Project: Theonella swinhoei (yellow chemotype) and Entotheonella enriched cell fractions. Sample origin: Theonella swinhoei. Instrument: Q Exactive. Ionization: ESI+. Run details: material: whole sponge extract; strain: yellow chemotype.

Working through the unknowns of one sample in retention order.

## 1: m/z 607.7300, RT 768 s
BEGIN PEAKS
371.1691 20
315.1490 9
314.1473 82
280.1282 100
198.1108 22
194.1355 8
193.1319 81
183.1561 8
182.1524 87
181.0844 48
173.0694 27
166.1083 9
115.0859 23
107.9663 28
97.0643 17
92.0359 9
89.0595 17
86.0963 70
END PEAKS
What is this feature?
Small ions: 115.0859 C5H11N2O+, 97.0643 C6H9O+, 89.0595 C4H9O2+, 86.0963 C5H12N+. Commonly read as 89.0595 (polyethylene glycol unit), 86.0963 (leucine or isoleucine immonium), though other structures fit. No confident formula. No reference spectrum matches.

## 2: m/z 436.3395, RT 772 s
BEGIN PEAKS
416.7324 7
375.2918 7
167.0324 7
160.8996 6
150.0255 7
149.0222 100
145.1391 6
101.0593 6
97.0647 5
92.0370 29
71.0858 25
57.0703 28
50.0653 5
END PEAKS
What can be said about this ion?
Likely Diisononyl phthalate, CC(C)CCCCCCOC(=O)c1ccccc1C(=O)OCCCCCCC(C)C or a close isomer (C26H42O4, [M+NH4]+). Likely class: Benzene and substituted derivatives.
Annotated peaks: m/z 57.0703 C4H9+ | m/z 71.0858 C5H11+ | m/z 97.0647 C6H9O+ | m/z 101.0593 C5H9O2+ | m/z 149.0222 C8H5O3+ | m/z 167.0324 C8H7O4+
Ranked candidates for C26H42O4 [M+NH4]+: Diisononyl phthalate, CC(C)CCCCCCOC(=O)c1ccccc1C(=O)OCCCCCCC(C)C, p=39% | Bis(3,5,5-trimethylhexyl) phthalate, CC(CCOC(=O)c1ccccc1C(=O)OCCC(C)CC(C)(C)C)CC(C)(C)C, p=6% | Dinonyl phthalate, CCCCCCCCCOC(=O)c1ccccc1C(=O)OCCCCCCCCC, p=4% | not listed, p=51%

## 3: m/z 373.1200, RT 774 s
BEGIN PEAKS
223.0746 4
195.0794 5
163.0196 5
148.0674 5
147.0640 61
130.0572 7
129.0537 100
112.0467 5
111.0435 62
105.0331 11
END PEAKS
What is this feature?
Small ions: 129.0537 C6H9O3+, 111.0435 C6H7O2+. No confident formula. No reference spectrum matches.

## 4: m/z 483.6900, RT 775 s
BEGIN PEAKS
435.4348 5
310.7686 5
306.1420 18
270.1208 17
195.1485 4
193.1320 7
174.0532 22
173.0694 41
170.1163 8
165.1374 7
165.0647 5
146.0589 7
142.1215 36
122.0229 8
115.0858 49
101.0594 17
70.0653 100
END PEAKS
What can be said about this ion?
Small ions: 165.1374 C10H17N2+, 115.0858 C5H11N2O+, 101.0594 C5H9O2+, 70.0653 C4H8N+. Commonly read as 70.0653 (proline immonium), though other structures fit. No confident formula. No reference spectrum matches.

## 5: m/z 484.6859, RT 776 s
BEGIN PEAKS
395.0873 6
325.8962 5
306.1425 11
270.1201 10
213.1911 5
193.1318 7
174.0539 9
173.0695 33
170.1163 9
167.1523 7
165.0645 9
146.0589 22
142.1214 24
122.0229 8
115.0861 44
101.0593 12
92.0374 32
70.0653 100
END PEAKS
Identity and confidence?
Small ions: 115.0861 C5H11N2O+, 101.0593 C5H9O2+, 70.0653 C4H8N+. Commonly read as 70.0653 (proline immonium), though other structures fit. No confident formula. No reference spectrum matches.

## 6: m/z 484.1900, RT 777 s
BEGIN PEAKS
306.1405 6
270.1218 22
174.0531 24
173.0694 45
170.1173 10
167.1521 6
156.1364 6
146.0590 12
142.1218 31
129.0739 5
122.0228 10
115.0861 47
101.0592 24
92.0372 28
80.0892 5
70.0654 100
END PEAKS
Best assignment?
Small ions: 170.1173 C9H16NO2+, 142.1218 C8H16NO+, 115.0861 C5H11N2O+, 101.0592 C5H9O2+, 70.0654 C4H8N+. Commonly read as 70.0654 (proline immonium), though other structures fit. No confident formula. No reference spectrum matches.

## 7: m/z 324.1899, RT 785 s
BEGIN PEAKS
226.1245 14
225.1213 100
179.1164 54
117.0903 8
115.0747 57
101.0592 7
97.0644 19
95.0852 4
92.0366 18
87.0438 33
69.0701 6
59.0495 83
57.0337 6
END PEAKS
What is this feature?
Small ions: 117.0903 C6H13O2+, 115.0747 C6H11O2+, 101.0592 C5H9O2+, 97.0644 C6H9O+, 87.0438 C4H7O2+, 69.0701 C5H9+, 59.0495 C3H7O+, 57.0337 C3H5O+. No confident formula. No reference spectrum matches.

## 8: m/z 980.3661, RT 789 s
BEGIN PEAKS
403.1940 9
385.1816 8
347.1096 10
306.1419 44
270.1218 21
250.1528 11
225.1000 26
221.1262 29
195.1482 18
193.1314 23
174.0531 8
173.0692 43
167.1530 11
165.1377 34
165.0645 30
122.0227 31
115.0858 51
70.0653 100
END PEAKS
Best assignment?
Small ions: 167.1530 C10H19N2+, 165.1377 C10H17N2+, 115.0858 C5H11N2O+, 70.0653 C4H8N+. Commonly read as 70.0653 (proline immonium), though other structures fit. No confident formula. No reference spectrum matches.
